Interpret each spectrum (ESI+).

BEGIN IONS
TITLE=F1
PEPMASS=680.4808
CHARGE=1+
663.4538 275 C42H64O4P+ (loss of NH3)
607.3920 480 C38H56O4P+ (loss of C4H11N)
551.3290 509 C34H48O4P+
495.2663 999 C30H40O4P+
477.1558 14
439.2037 549 C26H32O4P+
383.1414 321 C22H24O4P+
327.0781 166 C18H16O4P+
251.0465 13
173.1328 13
154.1229 23
147.1169 13
119.1589 11
END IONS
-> Likely Tris(2,4-di-tert-butylphenyl)phosphate, CC(C)(C)c1ccc(OP(=O)(Oc2ccc(C(C)(C)C)cc2C(C)(C)C)Oc2ccc(C(C)(C)C)cc2C(C)(C)C)c(C(C)(C)C)c1 (C42H63O4P, [M+NH4]+). Estimated probability 0.84. It comes off at 11.9 min.
Ranked candidates for C42H63O4P [M+NH4]+: Tris(2,4-di-tert-butylphenyl)phosphate, CC(C)(C)c1ccc(OP(=O)(Oc2ccc(C(C)(C)C)cc2C(C)(C)C)Oc2ccc(C(C)(C)C)cc2C(C)(C)C)c(C(C)(C)C)c1 (0.84); something else (0.16)

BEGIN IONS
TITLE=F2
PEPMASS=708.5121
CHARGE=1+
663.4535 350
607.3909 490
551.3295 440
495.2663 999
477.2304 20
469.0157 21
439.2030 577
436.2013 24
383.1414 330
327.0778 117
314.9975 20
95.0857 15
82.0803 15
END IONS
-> Precursor loses C2H7N to 663.4535. Ranked ion formulas (unconfirmed): C44H71NO4P+ (score 0.20, explains 87%). It comes off at 11.9 min.

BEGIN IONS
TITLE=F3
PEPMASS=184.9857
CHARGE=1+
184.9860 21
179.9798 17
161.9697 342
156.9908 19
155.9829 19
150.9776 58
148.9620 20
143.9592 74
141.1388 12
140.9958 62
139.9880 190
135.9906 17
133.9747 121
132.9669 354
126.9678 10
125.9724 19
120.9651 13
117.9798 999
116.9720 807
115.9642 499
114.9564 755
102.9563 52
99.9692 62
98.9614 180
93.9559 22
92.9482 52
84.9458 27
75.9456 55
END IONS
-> Likely inorganic or metal-containing ion. Estimated probability 0.80. It comes off at 11.9 min.

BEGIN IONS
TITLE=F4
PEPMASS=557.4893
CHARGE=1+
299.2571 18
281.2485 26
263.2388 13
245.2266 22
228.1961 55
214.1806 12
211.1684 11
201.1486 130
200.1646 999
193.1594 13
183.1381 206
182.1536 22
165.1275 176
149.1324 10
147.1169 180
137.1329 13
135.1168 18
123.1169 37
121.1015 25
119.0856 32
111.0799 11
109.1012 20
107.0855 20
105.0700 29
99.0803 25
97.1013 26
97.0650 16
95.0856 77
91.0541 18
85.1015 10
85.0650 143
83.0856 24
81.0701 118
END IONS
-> Ranked ion formulas (unconfirmed): C32H65N2O5+ (score 0.69, explains 100%). If C32H65N2O5+: fragment formulas: 228.1961 C13H26NO2+, 201.1486 C11H21O3+, 200.1646 C11H22NO2+, 183.1381 C11H19O2+, 165.1275 C11H17O+, 147.1169 C11H15+, 95.0856 C7H11+, 85.0650 C5H9O+, 81.0701 C6H9+. It comes off at 11.9 min.

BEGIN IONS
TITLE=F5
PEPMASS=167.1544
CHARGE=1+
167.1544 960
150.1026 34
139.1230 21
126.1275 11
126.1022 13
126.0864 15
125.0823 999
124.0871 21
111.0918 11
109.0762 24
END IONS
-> Tentative composition C10H19N2+. The call may need more than this one scan. It comes off at 12.0 min.

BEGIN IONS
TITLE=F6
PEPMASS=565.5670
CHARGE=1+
565.5669 112 C36H73N2O2+ precursor
327.3373 183 C20H43N2O+
311.2948 20
310.3106 999 C20H40NO+
309.3635 10
309.3268 284 C20H41N2+
299.3061 185 C18H39N2O+
282.2794 971 C18H36NO+
281.2954 292 C18H37N2+
95.0855 11
END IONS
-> Likely N-[2-(hexadecanoylamino)ethyl]octadecanamide, CCCCCCCCCCCCCCCCCC(=O)NCCNC(=O)CCCCCCCCCCCCCCC or a close isomer (C36H72N2O2, [M+H]+). Estimated probability 0.73. It comes off at 12.0 min.
Ranked candidates for C36H72N2O2 [M+H]+: N-[2-(hexadecanoylamino)ethyl]octadecanamide, CCCCCCCCCCCCCCCCCC(=O)NCCNC(=O)CCCCCCCCCCCCCCC (0.73); something else (0.27)

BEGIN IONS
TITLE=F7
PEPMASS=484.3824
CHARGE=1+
337.2197 262
298.2723 85
280.2639 999
263.2372 937 C18H31O+
245.2267 883 C18H29+
228.1959 117 C13H26NO2+
189.1633 77 C14H21+
179.1797 142 C13H23+
175.1484 157 C13H19+
172.1335 132 C9H18NO2+
165.1643 157 C12H21+
163.1485 151 C12H19+
161.1329 123 C12H17+
151.1490 94 C11H19+
149.1331 164 C11H17+
147.1171 239 C11H15+
137.1328 89 C10H17+
135.1172 194 C10H15+
133.1015 304 C10H13+
128.1070 114
127.0213 97
123.1164 257 C9H15+
121.1014 253 C9H13+
119.0857 174 C9H11+
114.0916 130
111.1169 105 C8H15+
109.1014 558 C8H13+
107.0857 211 C8H11+
105.0700 104 C8H9+
100.0757 131
97.1012 259 C7H13+
97.0650 102 C6H9O+
95.0857 551 C7H11+
93.0701 116 C7H9+
83.0855 217 C6H11+
81.0701 627 C6H9+
END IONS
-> Tentative composition C24H54NO8+. This scan alone may not settle the call. Estimated probability 0.59. It comes off at 12.1 min.
Ranked candidates for C24H50O8 [M+NH4]+: CCCCCCCCCCOCCOCCOCCOCCOCCOCCOCCO (0.27); something else (0.73)

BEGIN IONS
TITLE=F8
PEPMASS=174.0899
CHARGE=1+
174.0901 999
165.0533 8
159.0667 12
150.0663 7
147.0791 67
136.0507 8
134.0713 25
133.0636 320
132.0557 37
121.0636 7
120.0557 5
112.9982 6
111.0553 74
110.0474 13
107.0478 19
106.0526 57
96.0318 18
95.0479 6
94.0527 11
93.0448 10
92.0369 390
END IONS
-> Precursor loses HCN to 147.0791. Fragments with one fitting formula: 134.0713 C7H8N3+, 132.0557 C7H6N3+. It comes off at 12.2 min.

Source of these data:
Source given for the study: environmental samples
Acquired on: Q Exactive
Study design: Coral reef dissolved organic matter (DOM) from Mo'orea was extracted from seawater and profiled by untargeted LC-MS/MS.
Method: Q Exactive LC-MS/MS, PPL extract
Setting: coral reef, Mo'orea
Material: seawater DOM (PPL extract)
Project: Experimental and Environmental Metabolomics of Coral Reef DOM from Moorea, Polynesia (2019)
